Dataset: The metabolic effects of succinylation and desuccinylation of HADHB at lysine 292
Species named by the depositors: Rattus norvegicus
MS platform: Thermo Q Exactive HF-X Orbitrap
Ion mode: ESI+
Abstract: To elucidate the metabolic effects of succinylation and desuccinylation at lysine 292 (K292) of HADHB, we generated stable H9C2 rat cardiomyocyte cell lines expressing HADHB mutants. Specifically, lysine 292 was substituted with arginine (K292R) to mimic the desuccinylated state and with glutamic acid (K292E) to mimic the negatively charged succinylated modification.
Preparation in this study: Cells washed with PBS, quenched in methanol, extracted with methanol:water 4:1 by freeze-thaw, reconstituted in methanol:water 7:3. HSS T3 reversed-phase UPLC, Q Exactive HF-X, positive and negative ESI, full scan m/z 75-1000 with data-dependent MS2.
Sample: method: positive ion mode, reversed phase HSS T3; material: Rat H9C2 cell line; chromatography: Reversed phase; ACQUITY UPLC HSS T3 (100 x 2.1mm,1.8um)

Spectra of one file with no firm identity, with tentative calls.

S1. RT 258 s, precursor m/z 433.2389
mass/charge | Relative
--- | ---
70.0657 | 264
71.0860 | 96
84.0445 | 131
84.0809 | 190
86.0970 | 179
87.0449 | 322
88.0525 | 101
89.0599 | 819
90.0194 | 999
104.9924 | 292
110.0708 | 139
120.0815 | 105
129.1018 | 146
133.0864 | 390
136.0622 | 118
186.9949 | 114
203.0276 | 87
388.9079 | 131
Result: Small ions: 136.0622 C5H6N5+, 133.0864 C6H13O3+, 120.0815 C8H10N+, 89.0599 C4H9O2+, 87.0449 C4H7O2+, 86.0970 C5H12N+, 84.0809 C5H10N+, 84.0445 C4H6NO+, 71.0860 C5H11+, 70.0657 C4H8N+.

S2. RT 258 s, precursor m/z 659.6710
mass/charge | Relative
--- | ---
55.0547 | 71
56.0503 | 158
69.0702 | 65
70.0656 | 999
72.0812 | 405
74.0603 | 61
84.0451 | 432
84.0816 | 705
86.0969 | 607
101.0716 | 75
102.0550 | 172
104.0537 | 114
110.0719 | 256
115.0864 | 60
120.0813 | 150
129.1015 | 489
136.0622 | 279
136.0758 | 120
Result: Small ions: 136.0622 C5H6N5+, 120.0813 C8H10N+, 110.0719 C5H8N3+, 102.0550 C4H8NO2+, 101.0716 C4H9N2O+, 86.0969 C5H12N+, 84.0816 C5H10N+, 84.0451 C4H6NO+, 74.0603 C3H8NO+, 72.0812 C4H10N+, 70.0656 C4H8N+, 69.0702 C5H9+, 55.0547 C4H7+.

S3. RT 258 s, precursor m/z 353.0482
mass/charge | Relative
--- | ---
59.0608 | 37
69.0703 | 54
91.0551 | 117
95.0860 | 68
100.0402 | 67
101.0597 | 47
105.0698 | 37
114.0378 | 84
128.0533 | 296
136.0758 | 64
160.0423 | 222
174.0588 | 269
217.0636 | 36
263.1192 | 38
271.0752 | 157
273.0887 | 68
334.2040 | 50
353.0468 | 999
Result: Small ions: 105.0698 C8H9+, 101.0597 C5H9O2+, 100.0402 C4H6NO2+, 95.0860 C7H11+, 91.0551 C7H7+, 69.0703 C5H9+, 59.0608 C2H7N2+. Ranked ion formulas (unconfirmed): C12H13N6O3S2+ 0.10.

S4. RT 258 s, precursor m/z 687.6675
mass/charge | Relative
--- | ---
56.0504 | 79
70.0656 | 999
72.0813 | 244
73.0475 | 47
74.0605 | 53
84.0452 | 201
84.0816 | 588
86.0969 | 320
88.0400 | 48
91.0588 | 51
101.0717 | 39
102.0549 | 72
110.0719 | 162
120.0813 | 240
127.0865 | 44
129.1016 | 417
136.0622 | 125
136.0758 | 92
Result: Small ions: 136.0622 C5H6N5+, 120.0813 C8H10N+, 110.0719 C5H8N3+, 102.0549 C4H8NO2+, 86.0969 C5H12N+, 84.0816 C5H10N+, 84.0452 C4H6NO+, 74.0605 C3H8NO+, 72.0813 C4H10N+, 70.0656 C4H8N+.

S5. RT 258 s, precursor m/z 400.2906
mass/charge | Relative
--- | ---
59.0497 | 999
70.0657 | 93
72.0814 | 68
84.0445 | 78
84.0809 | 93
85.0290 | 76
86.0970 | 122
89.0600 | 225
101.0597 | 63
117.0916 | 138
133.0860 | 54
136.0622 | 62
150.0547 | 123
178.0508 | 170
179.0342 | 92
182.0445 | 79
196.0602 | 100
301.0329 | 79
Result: Tentative composition C18H42NO8+. The call may need more than this one scan. (p = 0.65).
Peak formulas, by exact mass: m/z 59.0497 C3H7O+; m/z 85.0290 C4H5O2+; m/z 89.0600 C4H9O2+; m/z 101.0597 C5H9O2+; m/z 117.0916 C6H13O2+; m/z 133.0860 C6H13O3+; m/z 150.0547 C8H8NO2+

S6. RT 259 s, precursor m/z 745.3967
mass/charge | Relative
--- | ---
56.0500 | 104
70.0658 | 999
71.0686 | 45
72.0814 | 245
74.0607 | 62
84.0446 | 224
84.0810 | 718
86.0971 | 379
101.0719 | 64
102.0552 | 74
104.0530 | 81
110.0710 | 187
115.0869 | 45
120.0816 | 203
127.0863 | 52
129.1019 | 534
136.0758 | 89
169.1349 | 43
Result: Small ions: 120.0816 C8H10N+, 102.0552 C4H8NO2+, 101.0719 C4H9N2O+, 86.0971 C5H12N+, 84.0810 C5H10N+, 84.0446 C4H6NO+, 74.0607 C3H8NO+, 72.0814 C4H10N+, 70.0658 C4H8N+, 56.0500 C3H6N+. Ranked ion formulas (unconfirmed): C33H57N6O13+ 0.08.

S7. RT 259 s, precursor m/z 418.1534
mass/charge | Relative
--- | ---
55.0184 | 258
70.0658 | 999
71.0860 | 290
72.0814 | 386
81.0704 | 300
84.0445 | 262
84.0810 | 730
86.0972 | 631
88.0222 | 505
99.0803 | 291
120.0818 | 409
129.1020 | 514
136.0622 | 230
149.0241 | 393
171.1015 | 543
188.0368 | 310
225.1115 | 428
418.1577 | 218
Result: Small ions: 136.0622 C5H6N5+, 120.0818 C8H10N+, 86.0972 C5H12N+, 84.0810 C5H10N+, 84.0445 C4H6NO+, 81.0704 C6H9+, 72.0814 C4H10N+, 71.0860 C5H11+, 70.0658 C4H8N+, 55.0184 C3H3O+. Ranked ion formulas (unconfirmed): C15H25KN9OS+ 0.15.

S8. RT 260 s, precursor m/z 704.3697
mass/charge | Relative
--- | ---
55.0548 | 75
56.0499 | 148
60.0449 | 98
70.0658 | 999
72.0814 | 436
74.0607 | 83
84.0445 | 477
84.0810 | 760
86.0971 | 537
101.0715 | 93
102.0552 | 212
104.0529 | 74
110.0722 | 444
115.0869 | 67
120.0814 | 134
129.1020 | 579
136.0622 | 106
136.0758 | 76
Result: Small ions: 136.0622 C5H6N5+, 120.0814 C8H10N+, 115.0869 C5H11N2O+, 102.0552 C4H8NO2+, 101.0715 C4H9N2O+, 86.0971 C5H12N+, 84.0810 C5H10N+, 84.0445 C4H6NO+, 74.0607 C3H8NO+, 72.0814 C4H10N+, 70.0658 C4H8N+, 60.0449 C2H6NO+, 56.0499 C3H6N+, 55.0548 C4H7+.

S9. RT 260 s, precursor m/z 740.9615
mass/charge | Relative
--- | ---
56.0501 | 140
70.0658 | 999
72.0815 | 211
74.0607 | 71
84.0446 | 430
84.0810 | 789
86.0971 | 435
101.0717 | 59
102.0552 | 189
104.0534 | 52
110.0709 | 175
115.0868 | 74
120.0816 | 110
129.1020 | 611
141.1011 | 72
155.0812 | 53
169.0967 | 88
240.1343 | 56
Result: Small ions: 120.0816 C8H10N+, 115.0868 C5H11N2O+, 102.0552 C4H8NO2+, 101.0717 C4H9N2O+, 86.0971 C5H12N+, 84.0810 C5H10N+, 84.0446 C4H6NO+, 74.0607 C3H8NO+, 72.0815 C4H10N+, 70.0658 C4H8N+, 56.0501 C3H6N+.

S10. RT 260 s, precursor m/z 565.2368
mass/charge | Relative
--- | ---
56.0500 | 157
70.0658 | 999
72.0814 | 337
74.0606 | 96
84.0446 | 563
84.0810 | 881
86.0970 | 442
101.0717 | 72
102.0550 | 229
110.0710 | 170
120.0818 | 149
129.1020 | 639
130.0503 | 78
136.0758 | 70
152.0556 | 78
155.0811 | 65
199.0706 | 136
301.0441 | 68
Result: Small ions: 136.0758 C8H10NO+, 130.0503 C5H8NO3+, 120.0818 C8H10N+, 102.0550 C4H8NO2+, 101.0717 C4H9N2O+, 86.0970 C5H12N+, 84.0810 C5H10N+, 84.0446 C4H6NO+, 74.0606 C3H8NO+, 72.0814 C4H10N+, 70.0658 C4H8N+, 56.0500 C3H6N+.

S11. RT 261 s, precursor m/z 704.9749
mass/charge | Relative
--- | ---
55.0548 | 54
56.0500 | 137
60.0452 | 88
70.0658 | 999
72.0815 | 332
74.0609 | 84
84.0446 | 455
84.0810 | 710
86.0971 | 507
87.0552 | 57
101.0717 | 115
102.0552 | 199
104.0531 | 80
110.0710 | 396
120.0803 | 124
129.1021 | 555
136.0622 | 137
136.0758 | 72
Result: Small ions: 136.0622 C5H6N5+, 102.0552 C4H8NO2+, 101.0717 C4H9N2O+, 87.0552 C3H7N2O+, 86.0971 C5H12N+, 84.0810 C5H10N+, 84.0446 C4H6NO+, 74.0609 C3H8NO+, 72.0815 C4H10N+, 70.0658 C4H8N+, 60.0452 C2H6NO+, 56.0500 C3H6N+, 55.0548 C4H7+.

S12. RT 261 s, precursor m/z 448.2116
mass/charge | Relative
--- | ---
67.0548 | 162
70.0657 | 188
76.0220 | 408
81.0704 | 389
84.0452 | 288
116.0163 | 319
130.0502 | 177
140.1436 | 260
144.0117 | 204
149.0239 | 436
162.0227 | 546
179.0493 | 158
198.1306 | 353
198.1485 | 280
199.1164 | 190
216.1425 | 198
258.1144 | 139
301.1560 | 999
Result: C19H34N3O7S+; most likely C19H33N3O7S as [M+H]+. No structure assigned. Likely class: Carboxylic acids and derivatives. A better scan would help confirm this. (p = 0.84).
Chance of each structure for C19H33N3O7S [M+H]+: CCCCCCC(CC=O)SCC(NC(=O)CCC(N)C(=O)O)C(=O)NCC(=O)O: 34%; CCCCCCCC(C=O)SCC(NC(=O)CCC(N)C(=O)O)C(=O)NCC(=O)O (in silico): 3%; something else: 63%
Peak formulas, by exact mass: m/z 67.0548 C5H7+; m/z 70.0657 C4H8N+; m/z 76.0220 C2H6NS+; m/z 81.0704 C6H9+; m/z 84.0452 C4H6NO+; m/z 116.0163 C4H6NOS+; m/z 130.0502 C5H8NO3+; m/z 140.1436 C9H18N+; m/z 144.0117 C5H6NO2S+; m/z 149.0239 C8H5O3+; m/z 162.0227 C5H8NO3S+; m/z 199.1164 C11H19OS+; m/z 216.1425 C11H22NOS+; m/z 301.1560 C17H21N2O3+

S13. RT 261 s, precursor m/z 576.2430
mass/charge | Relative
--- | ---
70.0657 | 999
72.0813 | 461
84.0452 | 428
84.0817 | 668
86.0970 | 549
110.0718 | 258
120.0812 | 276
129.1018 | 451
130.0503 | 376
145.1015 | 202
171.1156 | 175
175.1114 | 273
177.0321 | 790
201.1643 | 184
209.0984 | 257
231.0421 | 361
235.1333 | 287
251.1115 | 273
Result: Small ions: 145.1015 C11H13+, 130.0503 C5H8NO3+, 120.0812 C8H10N+, 110.0718 C5H8N3+, 86.0970 C5H12N+, 84.0452 C4H6NO+, 72.0813 C4H10N+, 70.0657 C4H8N+.

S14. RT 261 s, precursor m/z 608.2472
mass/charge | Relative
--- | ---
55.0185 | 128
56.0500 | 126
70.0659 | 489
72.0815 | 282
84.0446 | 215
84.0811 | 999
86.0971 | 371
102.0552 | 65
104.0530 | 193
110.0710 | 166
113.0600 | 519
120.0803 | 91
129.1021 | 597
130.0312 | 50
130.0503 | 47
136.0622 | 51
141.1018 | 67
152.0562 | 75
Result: Small ions: 136.0622 C5H6N5+, 113.0600 C6H9O2+, 102.0552 C4H8NO2+, 86.0971 C5H12N+, 84.0811 C5H10N+, 84.0446 C4H6NO+, 72.0815 C4H10N+, 70.0659 C4H8N+, 56.0500 C3H6N+, 55.0185 C3H3O+.

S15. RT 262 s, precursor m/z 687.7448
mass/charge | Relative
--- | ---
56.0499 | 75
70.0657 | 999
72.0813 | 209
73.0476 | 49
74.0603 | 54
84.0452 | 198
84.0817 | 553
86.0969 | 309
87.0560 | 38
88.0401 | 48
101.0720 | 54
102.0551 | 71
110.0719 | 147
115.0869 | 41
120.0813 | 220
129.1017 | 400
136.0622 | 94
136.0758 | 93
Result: Small ions: 136.0622 C5H6N5+, 120.0813 C8H10N+, 110.0719 C5H8N3+, 102.0551 C4H8NO2+, 86.0969 C5H12N+, 84.0817 C5H10N+, 84.0452 C4H6NO+, 74.0603 C3H8NO+, 72.0813 C4H10N+, 70.0657 C4H8N+, 56.0499 C3H6N+.
